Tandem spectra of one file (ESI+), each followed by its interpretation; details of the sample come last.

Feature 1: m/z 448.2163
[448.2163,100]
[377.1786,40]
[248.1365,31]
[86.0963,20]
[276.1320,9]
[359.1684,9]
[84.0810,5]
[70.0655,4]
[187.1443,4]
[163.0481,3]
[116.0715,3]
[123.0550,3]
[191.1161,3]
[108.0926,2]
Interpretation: Fragments with one fitting formula: 86.0963 C5H12N+, 84.0810 C5H10N+, 70.0655 C4H8N+. Commonly read as 86.0963 (leucine or isoleucine immonium), though other structures fit. RT = 138 s

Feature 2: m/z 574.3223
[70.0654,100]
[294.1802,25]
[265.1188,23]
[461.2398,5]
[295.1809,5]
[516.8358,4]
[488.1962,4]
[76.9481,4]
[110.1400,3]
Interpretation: Fragments with one fitting formula: 70.0654 C4H8N+. Commonly read as 70.0654 (proline immonium), though other structures fit. RT = 288 s

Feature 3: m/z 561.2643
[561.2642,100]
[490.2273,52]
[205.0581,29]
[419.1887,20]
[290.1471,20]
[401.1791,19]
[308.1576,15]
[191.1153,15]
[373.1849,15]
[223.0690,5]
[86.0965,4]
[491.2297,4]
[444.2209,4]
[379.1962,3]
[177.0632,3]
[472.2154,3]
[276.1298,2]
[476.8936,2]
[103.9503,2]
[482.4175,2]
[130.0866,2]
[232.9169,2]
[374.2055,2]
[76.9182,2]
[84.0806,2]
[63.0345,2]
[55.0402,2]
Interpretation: Candidate ion formulas, none certain: C25H41N2O12+ 0.50. If C25H41N2O12+: fragment formulas: 490.2273 C22H36NO11+, 472.2154 C22H34NO10+, 444.2209 C21H34NO9+, 419.1887 C14H31N2O12+, 401.1791 C19H29O9+, 379.1962 C17H31O9+, 373.1849 C18H29O8+, 130.0866 C6H12NO2+, 86.0965 C5H12N+. RT = 176 s

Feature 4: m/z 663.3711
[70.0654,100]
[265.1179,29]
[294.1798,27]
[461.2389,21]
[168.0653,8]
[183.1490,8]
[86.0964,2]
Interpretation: Fragments with one fitting formula: 168.0653 C8H10NO3+, 70.0654 C4H8N+. Commonly read as 70.0654 (proline immonium), though other structures fit. RT = 291 s

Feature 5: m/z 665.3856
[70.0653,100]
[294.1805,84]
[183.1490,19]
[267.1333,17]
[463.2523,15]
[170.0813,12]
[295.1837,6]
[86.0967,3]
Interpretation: Fragments with one fitting formula: 170.0813 C8H12NO3+, 70.0653 C4H8N+. Commonly read as 70.0653 (proline immonium), though other structures fit. RT = 268 s

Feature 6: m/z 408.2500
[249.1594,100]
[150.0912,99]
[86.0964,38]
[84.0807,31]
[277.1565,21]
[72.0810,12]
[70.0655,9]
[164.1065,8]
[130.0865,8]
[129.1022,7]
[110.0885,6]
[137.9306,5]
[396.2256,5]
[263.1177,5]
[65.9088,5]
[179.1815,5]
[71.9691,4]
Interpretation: Fragments with one fitting formula: 150.0912 C9H12NO+, 130.0865 C6H12NO2+, 129.1022 C6H13N2O+, 86.0964 C5H12N+, 84.0807 C5H10N+, 72.0810 C4H10N+, 70.0655 C4H8N+. Commonly read as 86.0964 (leucine or isoleucine immonium), 84.0807 (lysine or pipecolate immonium), though other structures fit. RT = 158 s

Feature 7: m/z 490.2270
[490.2266,100] [C21H33N5NaO7+ precursor]
[419.1897,47] [C18H28N4NaO6+ (loss of C3H5NO)]
[205.0585,41] [C8H10N2NaO3+]
[290.1465,38]
[84.0809,18] [C5H10N+]
[70.0654,16] [C4H8N+]
[86.0964,16] [C5H12N+]
[318.1417,14]
[401.1790,9] [C18H26N4NaO5+ (loss of C3H7NO2)]
[373.1848,8] [C17H26N4NaO4+ (loss of C4H7NO3)]
[130.0865,7] [C6H12NO2+]
[100.0503,6] [C3H6N3O+]
[308.1618,5] [C18H23NNaO2+ (loss of C3H10N4O5)]
[120.1022,5] [C5H14NO2+]
[72.0814,4] [C4H10N+]
[145.8257,4]
[128.1592,4]
[219.0331,4]
[293.3534,4]
[118.9029,4]
[109.0780,4]
[104.9644,3]
Interpretation: Ion formula probably C21H33N5NaO7+. Confidence 0.65. RT = 166 s

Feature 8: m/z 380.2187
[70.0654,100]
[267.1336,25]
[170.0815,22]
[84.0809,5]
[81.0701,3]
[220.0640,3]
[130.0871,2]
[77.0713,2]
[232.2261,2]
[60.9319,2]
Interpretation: Fragments with one fitting formula: 170.0815 C8H12NO3+, 70.0654 C4H8N+. Commonly read as 70.0654 (proline immonium), though other structures fit. Candidate ion formulas, none certain: C19H30N3O5+ 0.08. RT = 225 s

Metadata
Species: Mus musculus
Mass spectrometer: Q Exactive
Study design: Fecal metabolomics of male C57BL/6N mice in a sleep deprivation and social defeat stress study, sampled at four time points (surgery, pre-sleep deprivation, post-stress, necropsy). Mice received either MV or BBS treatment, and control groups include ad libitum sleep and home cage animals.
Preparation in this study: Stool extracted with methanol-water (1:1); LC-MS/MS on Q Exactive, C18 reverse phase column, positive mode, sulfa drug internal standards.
This injection: latitude and longitude as deposited: 42.06 N, 87.67 W; extract: methanol-water (1:1); time: post stress; method: C18 reverse phase, positive mode, Q Exactive; material: stool; strain: C57BL/6N; sleep: sleep deprivation; treatment: BBS (control)
Dataset: ONR Primary - Stool
